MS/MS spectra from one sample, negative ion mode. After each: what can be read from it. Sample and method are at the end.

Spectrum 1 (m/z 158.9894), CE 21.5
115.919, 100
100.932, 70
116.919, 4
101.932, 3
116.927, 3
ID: Reads as inorganic or metal-containing ion. (p = 0.80) The spectrum may be mixed. RT = 419 s

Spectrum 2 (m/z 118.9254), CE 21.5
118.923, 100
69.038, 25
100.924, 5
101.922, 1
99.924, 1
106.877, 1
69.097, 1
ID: Reads as inorganic or metal-containing ion. A better scan would help confirm this. (p = 0.78). RT = 420 s

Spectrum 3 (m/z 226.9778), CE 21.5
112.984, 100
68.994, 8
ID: Reads as inorganic or metal-containing ion. A better scan would help confirm this. (p = 0.78). RT = 418 s

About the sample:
Sample origin: Solanum lycopersicum
Acquired on: Thermo Q Exactive Plus Orbitrap
Method: C30 reversed phase, negative mode
Material: roots
Strain: Moneymaker
Extract: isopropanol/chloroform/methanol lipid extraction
Treatment: hypoxia (48 h waterlogging)
Sample: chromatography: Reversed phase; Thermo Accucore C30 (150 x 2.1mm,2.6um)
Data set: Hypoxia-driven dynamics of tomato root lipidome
